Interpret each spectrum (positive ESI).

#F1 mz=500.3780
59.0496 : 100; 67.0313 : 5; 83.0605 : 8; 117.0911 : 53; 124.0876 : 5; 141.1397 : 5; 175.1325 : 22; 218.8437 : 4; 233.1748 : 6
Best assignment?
Likely PPG (8), CC(O)COC(C)COC(C)COC(C)COC(C)COC(C)COC(C)COC(C)CO (C24H50O9, [M+NH4]+). (p = 0.71). Eluted at 235 s.
Structure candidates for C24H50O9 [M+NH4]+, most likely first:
PPG (8), CC(O)COC(C)COC(C)COC(C)COC(C)COC(C)COC(C)COC(C)CO (71%)
CC(O)COC(C)COC(C)COC(C)COCC(C)OCC(C)OCC(C)OCC(C)O (6%)
something else (23%)
Peaks:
59.0496 C3H7O+
117.0911 C6H13O2+
175.1325 C9H19O3+
233.1748 C12H25O4+

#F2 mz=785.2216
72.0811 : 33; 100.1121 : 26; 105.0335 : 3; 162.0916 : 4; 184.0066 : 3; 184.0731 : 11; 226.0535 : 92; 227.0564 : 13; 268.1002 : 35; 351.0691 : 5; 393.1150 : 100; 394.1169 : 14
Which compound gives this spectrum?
Possibly a dimer of the ion at 393.1150. Fragments with one fitting formula: 100.1121 C6H14N+, 72.0811 C4H10N+. No formula scored well. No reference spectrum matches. Eluted at 202 s.

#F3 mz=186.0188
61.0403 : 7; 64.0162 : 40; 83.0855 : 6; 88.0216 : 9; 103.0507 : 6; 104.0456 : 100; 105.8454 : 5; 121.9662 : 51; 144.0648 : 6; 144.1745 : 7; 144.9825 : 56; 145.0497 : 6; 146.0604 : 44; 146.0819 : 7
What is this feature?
No formula scored well. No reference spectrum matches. Eluted at 231 s.

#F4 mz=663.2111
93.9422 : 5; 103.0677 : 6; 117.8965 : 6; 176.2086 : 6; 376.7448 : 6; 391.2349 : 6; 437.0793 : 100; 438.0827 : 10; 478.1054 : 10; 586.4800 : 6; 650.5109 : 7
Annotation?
Tentative formulas, best first: C22H40N4O17P+ 0.14. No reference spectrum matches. Eluted at 202 s.

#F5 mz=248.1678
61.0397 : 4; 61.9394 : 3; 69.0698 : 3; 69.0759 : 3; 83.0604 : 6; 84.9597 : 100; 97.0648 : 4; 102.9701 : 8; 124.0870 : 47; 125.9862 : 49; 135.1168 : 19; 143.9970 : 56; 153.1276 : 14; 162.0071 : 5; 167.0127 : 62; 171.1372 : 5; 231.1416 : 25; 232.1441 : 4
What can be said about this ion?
Ion formula C12H26NO2S+; adduct and structure open. A better scan would help confirm this. Some main peaks are unassigned, so the spectrum may be mixed. Eluted at 207 s.

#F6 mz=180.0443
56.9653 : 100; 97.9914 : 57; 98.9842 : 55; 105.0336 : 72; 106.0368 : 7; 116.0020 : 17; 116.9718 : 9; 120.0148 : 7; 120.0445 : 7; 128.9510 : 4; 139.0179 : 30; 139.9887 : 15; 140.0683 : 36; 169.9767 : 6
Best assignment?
Probably not a sample metabolite as such: calcium adduct ion, CaC6H10N3O+. A better scan would help confirm this. (p = 0.71). Eluted at 225 s.

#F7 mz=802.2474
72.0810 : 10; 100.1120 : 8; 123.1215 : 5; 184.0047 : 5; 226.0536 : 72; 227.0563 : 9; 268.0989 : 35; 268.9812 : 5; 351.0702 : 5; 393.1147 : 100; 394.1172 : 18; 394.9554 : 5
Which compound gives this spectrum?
Fragments with one fitting formula: 100.1120 C6H14N+, 72.0810 C4H10N+. No formula scored well. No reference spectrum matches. Eluted at 200 s.

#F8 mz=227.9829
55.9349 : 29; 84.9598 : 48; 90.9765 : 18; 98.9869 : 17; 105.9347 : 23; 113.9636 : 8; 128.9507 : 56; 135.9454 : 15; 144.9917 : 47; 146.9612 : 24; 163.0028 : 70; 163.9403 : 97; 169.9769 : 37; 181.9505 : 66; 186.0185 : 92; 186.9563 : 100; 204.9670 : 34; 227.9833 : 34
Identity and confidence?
Likely inorganic or metal-containing ion. (p = 0.80). Eluted at 196 s.

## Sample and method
Organism or sample type: Rattus norvegicus
Acquired on: Q Exactive
Preparation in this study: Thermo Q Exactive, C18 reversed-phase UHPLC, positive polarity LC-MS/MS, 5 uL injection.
Material: plasma
Method: C18 RP-UHPLC, Q Exactive, positive mode
